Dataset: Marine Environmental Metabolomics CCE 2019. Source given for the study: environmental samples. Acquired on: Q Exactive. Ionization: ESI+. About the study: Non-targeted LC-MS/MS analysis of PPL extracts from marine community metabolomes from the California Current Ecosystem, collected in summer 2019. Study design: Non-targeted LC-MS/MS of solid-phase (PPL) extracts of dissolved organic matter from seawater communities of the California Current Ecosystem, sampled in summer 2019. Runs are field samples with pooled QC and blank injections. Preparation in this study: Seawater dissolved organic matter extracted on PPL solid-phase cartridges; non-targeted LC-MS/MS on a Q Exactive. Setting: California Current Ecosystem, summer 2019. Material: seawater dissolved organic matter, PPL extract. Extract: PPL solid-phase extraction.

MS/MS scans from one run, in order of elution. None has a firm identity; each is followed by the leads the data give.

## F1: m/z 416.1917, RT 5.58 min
**over 30%** 137.0598 [C8H9O2+] 155.0703 [C8H11O3+] 195.0653 [C10H11O4+] 245.1018
**10 to 30%** 81.0705 [C6H9+] 109.0652 [C7H9O+] 111.0444 [C6H7O2+] 149.0598 [C9H9O2+] 167.0704 [C9H11O3+] 213.0756 227.0912 363.1421 381.1528
**up to 10%** 121.0651 [C8H9O+] 153.0547 [C8H9O3+] 177.0548 [C10H9O3+] 335.1479 399.1645
Annotation: Ion C19H30NO9+, likely [M+NH4]+ of C19H26O9; structure open.

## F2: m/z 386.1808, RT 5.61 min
**over 30%** 190.1592 [C13H20N+ (C5H8O8 lost)] 287.1287 [C17H19O4+ (CH9NO4 lost)] 305.1393 [C17H21O5+ (CH7NO3 lost)] 323.1487 333.1341 [C18H21O6+ (2 H2O + NH3 lost)] 351.1435 369.1554 [C18H25O8+ (NH3 lost)]
**10 to 30%** 231.1379 [C15H19O2+ (C3H9NO6 lost)] 241.1229 [C16H17O2+ (C2H11NO6 lost)] 245.1172 [C15H17O3+ (C3H11NO5 lost)] 259.1338 [C16H19O3+ (C2H9NO5 lost)] 277.1443 [C16H21O4+ (C2H7NO4 lost)] 291.1235 [C16H19O5+ (C2H9NO3 lost)] 305.1749 309.1349 [C16H21O6+ (C2H7NO2 lost)] 315.1234 [C18H19O5+ (H9NO3 lost)] 333.1709 351.1814
Annotation: Ion formula C18H28NO8+; adduct and structure open.

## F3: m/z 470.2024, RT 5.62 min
**over 30%** 343.1543 [C20H23O5+ (C2H9NO5 lost)] 371.1492 [C21H23O6+ (CH9NO4 lost)] 389.1566 399.1352 399.1898 [C19H29NO8+•] 407.1707 [C21H27O8+ (CH5NO2 lost)] 417.1475 417.1955 435.1613 453.1725
**10 to 30%** 283.1332 311.1279 [C19H19O4+ (C3H13NO6 lost)] 325.1442 [C20H21O4+ (C2H11NO6 lost)] 329.1388 [C19H21O5+ (C3H11NO5 lost)] 357.1336 [C20H21O6+ (C2H11NO4 lost)] 371.1897 375.1444 [C20H23O7+ (C2H9NO3 lost)] 389.1983
Annotation: Ion formula C22H32NO10+; adduct and structure open.

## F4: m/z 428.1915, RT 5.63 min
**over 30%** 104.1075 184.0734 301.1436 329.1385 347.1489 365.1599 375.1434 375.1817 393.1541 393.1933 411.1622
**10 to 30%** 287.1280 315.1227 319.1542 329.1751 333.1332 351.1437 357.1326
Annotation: Small ions: 104.1075 C5H14NO+. Possible markers: 104.1075 (choline). Formula: undetermined. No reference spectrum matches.

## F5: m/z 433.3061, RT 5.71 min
**over 30%** 433.3062 [C25H41N2O4+ precursor]
**10 to 30%** 170.1176 [C9H16NO2+] 415.2955
**up to 10%** 80.0501 [C5H6N+] 93.0704 [C7H9+] 95.0860 [C7H11+] 105.0702 [C8H9+] 107.0859 [C8H11+] 110.0967 [C7H12N+] 119.0857 [C9H11+] 121.1014 [C9H13+] 124.1123 [C8H14N+] 133.1012 150.1277 [C10H16N+] 156.1020 [C8H14NO2+] 161.1324 [C12H17+] 196.1333 [C11H18NO2+] 203.1431 [C14H19O+]
Annotation: Ion C25H41N2O4+, likely [M+H]+ of C25H40N2O4; structure open.

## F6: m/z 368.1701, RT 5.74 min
**over 30%** 287.1281 [C17H19O4+ (CH7NO3 lost)] 287.1642 305.1385 [C17H21O5+ (CH5NO2 lost)] 315.1227 315.1595 333.1333 [C18H21O6+ (H2O + NH3 lost)] 333.1702 351.1438 351.1813
**10 to 30%** 157.1009 [C12H13+] 233.1169 241.1224 [C16H17O2+ (C2H9NO5 lost)] 245.1175 [C15H17O3+ (C3H9NO4 lost)] 259.1332 [C16H19O3+ (C2H7NO4 lost)] 269.1179 [C17H17O3+ (CH9NO4 lost)] 269.1537 305.1747 368.1705 [C18H26NO7+ precursor]
Annotation: Ion C18H26NO7+, likely [M+NH4]+ of C18H22O7; structure open.

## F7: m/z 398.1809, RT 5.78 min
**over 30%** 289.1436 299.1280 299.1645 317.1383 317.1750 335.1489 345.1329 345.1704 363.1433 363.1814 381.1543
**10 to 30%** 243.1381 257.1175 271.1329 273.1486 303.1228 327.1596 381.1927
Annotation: Ion C19H28NO8+, likely [M+NH4]+ of C19H24O8; structure open.

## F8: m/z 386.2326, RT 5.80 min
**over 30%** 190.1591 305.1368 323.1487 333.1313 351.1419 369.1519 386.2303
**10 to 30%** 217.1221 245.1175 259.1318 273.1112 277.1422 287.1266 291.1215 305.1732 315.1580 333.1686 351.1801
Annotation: Formula: undetermined. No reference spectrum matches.

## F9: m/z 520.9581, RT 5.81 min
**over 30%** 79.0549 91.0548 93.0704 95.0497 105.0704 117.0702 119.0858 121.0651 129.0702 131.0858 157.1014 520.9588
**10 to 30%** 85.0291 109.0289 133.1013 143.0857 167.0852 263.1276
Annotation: Small ions: 157.1014 C12H13+, 143.0857 C11H11+, 131.0858 C10H11+, 129.0702 C10H9+, 121.0651 C8H9O+, 119.0858 C9H11+, 117.0702 C9H9+, 109.0289 C6H5O2+, 105.0704 C8H9+, 95.0497 C6H7O+, 93.0704 C7H9+, 91.0548 C7H7+, 85.0291 C4H5O2+, 79.0549 C6H7+. Possible markers: 91.0548 (benzyl or tropylium). Formula: undetermined. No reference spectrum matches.

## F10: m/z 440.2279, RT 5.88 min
**over 30%** 313.1434 331.1541 [C19H23O5+ (C3H11NO3 lost)] 341.1379 341.1752 [C21H25O4+ (CH9NO4 lost)] 345.1331 359.1484 359.1862 [C21H27O5+ (CH7NO3 lost)] 369.1715 [C22H25O5+ (H9NO3 lost)] 377.1596 [C20H25O7+ (C2H9NO lost)] 387.1429 387.1807 [C22H27O6+ (2 H2O + NH3 lost)] 405.1538 405.1925 [C22H29O7+ (H2O + NH3 lost)] 423.1597
**10 to 30%** 109.0653 [C7H9O+] 119.0857 [C9H11+] 299.1643 [C19H23O3+ (C3H11NO5 lost)] 363.1407
Annotation: Ion C22H34NO8+, likely [M+NH4]+ of C22H30O8; structure open.

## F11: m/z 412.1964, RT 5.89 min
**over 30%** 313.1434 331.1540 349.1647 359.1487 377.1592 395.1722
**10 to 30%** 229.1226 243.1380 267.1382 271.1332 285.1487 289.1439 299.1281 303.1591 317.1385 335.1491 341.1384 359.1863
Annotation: Ion C20H30NO8+, likely [M+NH4]+ of C20H26O8; structure open.

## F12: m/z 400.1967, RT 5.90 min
**over 30%** 100.0762 230.1864 319.1546 [C18H23O5+ (CH7NO3 lost)] 347.1493 [C19H23O6+ (2 H2O + NH3 lost)] 365.1601 [C19H25O7+ (H2O + NH3 lost)]
**10 to 30%** 81.0705 [C6H9+] 114.0917 259.1333 [C16H19O3+ (C3H11NO5 lost)] 273.1491 [C17H21O3+ (C2H9NO5 lost)] 283.1331 [C18H19O3+ (CH11NO5 lost)] 287.1282 [C17H19O4+ (C2H11NO4 lost)] 301.1438 [C18H21O4+ (CH9NO4 lost)] 305.1388 [C17H21O5+ (C2H9NO3 lost)] 329.1388 [C19H21O5+ (H9NO3 lost)] 337.1650 [C18H25O6+ (CH5NO2 lost)] 383.1717 [C19H27O8+ (NH3 lost)]
**up to 10%** 255.1387 [C17H19O2+ (C2H11NO6 lost)] 291.1596 [C17H23O4+ (C2H7NO4 lost)]
Annotation: Ion formula probably C19H30NO8+.

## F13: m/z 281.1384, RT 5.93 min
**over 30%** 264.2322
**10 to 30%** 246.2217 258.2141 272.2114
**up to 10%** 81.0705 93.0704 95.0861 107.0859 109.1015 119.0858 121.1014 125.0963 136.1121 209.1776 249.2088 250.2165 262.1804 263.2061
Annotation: Ion formula C15H21O5+; adduct and structure open. This scan alone may not settle the call. Some main peaks are unassigned, so the spectrum may be mixed.

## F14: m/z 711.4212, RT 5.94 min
**over 30%** 107.0859 [C8H11+] 135.0806 [C9H11O+] 675.4006 [C40H55N2O7+ (2 H2O lost)] 693.4116 [C40H57N2O8+ (H2O lost)] 711.4233 [C40H59N2O9+ precursor]
**10 to 30%** 91.0548 [C7H7+] 93.0704 [C7H9+] 95.0497 [C6H7O+] 97.0656 [C6H9O+] 109.1018 [C8H13+] 657.3907 [C40H53N2O6+ (3 H2O lost)]
**up to 10%** 81.0707 [C6H9+] 105.0706 [C8H9+] 109.0656 [C7H9O+] 119.0862 [C9H11+] 121.0657 [C8H9O+] 131.0860 [C10H11+] 145.1018
Annotation: Ion formula probably C40H59N2O9+.

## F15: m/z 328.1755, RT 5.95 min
**over 30%** 133.1014 147.1170 [C11H15+ (C5H11NO6 lost)] 151.1119 [C10H15O+ (C6H11NO5 lost)] 175.1120 [C12H15O+ (C4H11NO5 lost)] 179.1069 [C11H15O2+ (C5H11NO4 lost)] 193.1225 [C12H17O2+ (C4H9NO4 lost)] 203.1070 [C13H15O2+ (C3H11NO4 lost)] 214.1593 [C15H20N+ (CH6O6 lost)] 221.1173 [C13H17O3+ (C3H9NO3 lost)] 229.1827 235.1331 [C14H19O3+ (C2H7NO3 lost)] 239.1280 [C13H19O4+ (C3H7NO2 lost)] 247.1331 [C15H19O3+ (CH7NO3 lost)] 253.1438 [C14H21O4+ (C2H5NO2 lost)] 265.1438 [C15H21O4+ (CH5NO2 lost)] 275.1281 [C16H19O4+ (2 H2O + NH3 lost)] 293.1385 [C16H21O5+ (H2O + NH3 lost)] 311.1486
Annotation: Ion formula C16H26NO6+; adduct and structure open.

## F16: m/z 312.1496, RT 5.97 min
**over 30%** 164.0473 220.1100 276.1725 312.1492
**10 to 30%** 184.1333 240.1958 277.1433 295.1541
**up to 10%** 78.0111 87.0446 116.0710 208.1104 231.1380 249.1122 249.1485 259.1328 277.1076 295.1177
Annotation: Small ions: 116.0710 C5H10NO2+, 87.0446 C4H7O2+. Formula: undetermined. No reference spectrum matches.

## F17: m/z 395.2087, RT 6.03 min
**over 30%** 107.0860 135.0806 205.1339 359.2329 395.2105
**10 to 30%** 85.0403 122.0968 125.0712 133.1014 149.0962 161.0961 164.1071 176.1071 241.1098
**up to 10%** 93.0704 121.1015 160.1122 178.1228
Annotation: Precursor loses HCl to 359.2329. Small ions: 160.1122 C11H14N+, 135.0806 C9H11O+, 125.0712 C6H9N2O+, 122.0968 C8H12N+, 121.1015 C9H13+, 107.0860 C8H11+, 93.0704 C7H9+, 85.0403 C3H5N2O+. Formula: undetermined. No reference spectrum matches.

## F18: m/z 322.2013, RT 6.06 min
**over 30%** 322.2016 [C18H28NO4+ precursor]
**10 to 30%** 80.0501 [C5H6N+] 91.0548 [C7H7+] 286.1801 304.1903
**up to 10%** 79.0549 [C6H7+] 81.0705 [C6H9+] 93.0704 [C7H9+] 96.0449 [C5H6NO+] 105.0702 [C8H9+] 107.0860 [C8H11+] 117.0702 [C9H9+] 119.0858 [C9H11+] 120.0810 [C8H10N+] 131.0857 [C10H11+ (C8H17NO4 lost)] 145.1013 294.2062 305.1388
Annotation: Ion formula C18H28NO4+; adduct and structure open.

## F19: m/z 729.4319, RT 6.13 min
**over 30%** 124.1122 [C8H14N+] 135.0805 [C9H11O+] 150.1277 [C10H16N+] 276.1957 729.4322 [C40H61N2O10+ precursor]
**10 to 30%** 163.1355 [C11H17N+•] 258.1852 711.4214
**up to 10%** 91.0547 [C7H7+] 95.0496 105.0702 107.0859 [C8H11+] 148.1121 [C10H14N+] 162.1277 [C11H16N+] 176.1433 [C12H18N+] 216.1742 230.1903 [C16H24N+] 497.3364
Annotation: Ion formula probably C40H61N2O10+.

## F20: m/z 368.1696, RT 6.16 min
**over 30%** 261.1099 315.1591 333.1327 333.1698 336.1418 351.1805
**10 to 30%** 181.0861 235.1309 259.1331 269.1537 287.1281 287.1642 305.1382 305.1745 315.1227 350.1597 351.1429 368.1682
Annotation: Precursor loses H2O to 350.1597, H2O + NH3 to 333.1327. Formula: undetermined. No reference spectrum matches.

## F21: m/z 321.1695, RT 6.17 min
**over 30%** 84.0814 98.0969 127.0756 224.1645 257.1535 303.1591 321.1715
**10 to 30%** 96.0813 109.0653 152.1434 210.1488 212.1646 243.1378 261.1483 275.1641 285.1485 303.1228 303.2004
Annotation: Precursor loses H2O to 303.1591, 2 H2O to 285.1485, CH2O2 to 275.1641, CH2O2 + H2O to 257.1535. Small ions: 152.1434 C10H18N+, 127.0756 C7H11O2+, 109.0653 C7H9O+, 98.0969 C6H12N+, 96.0813 C6H10N+, 84.0814 C5H10N+. Possible markers: 84.0814 (lysine or pipecolate immonium). Formula: undetermined. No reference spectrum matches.

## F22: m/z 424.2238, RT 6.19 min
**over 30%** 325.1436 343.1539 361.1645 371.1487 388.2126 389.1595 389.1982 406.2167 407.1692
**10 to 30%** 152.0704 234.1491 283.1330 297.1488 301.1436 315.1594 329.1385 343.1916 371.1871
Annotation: Ion formula probably C23H35ClNO4+. This scan alone may not settle the call.

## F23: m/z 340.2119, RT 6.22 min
**over 30%** 91.0547 [C7H7+] 131.0856 [C10H11+] 304.1905 322.2012 340.2118 [C18H30NO5+ precursor]
**10 to 30%** 79.0548 [C6H7+] 80.0501 [C5H6N+] 81.0705 [C6H9+] 93.0704 [C7H9+] 105.0703 [C8H9+] 107.0495 [C7H7O+] 117.0701 [C9H9+] 119.0858 [C9H11+] 133.1012 145.1012 221.1168 286.1801 294.2063
Annotation: Ion formula C18H30NO5+; adduct and structure open.

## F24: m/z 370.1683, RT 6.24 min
**over 30%** 84.0450 [C4H6NO+] 128.0530 [C6H10NS+]
**10 to 30%** 94.0656 [C6H8N+] 109.0651 [C7H9O+] 127.0755 [C7H11O2+] 184.0791 [C9H14NOS+ (C9H14O4 lost)]
**up to 10%** 79.0549 81.0705 [C6H9+] 85.0112 [C4H5S+] 85.0654 [C5H9O+] 107.0859 111.0266 [C6H7S+] 116.0168 [C4H6NOS+] 118.0324 [C4H8NOS+] 167.0526 310.1469 335.1486 370.1681 [C18H28NO5S+ precursor]
Annotation: Ion C18H28NO5S+, likely [M+H]+ of C18H27NO5S; structure open.

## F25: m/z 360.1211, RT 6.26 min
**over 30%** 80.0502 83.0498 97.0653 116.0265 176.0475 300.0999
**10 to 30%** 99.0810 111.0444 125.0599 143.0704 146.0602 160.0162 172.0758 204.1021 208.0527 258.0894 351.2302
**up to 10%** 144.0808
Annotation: Ranked ion formulas (unconfirmed): C15H23NO7P+ (97% of fragment height). Assuming C15H23NO7P+: main product ions: 300.0999 C13H19NO5P+, 258.0894 C11H17NO4P+, 204.1021 C12H14NO2+, 176.0475 C6H11NO3P+, 172.0758 C11H10NO+, 160.0162 C5H7NO3P+, 143.0704 C7H11O3+, 125.0599 C7H9O2+, 111.0444 C6H7O2+, 99.0810 C6H11O+, 97.0653 C6H9O+, 83.0498 C5H7O+. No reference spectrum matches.
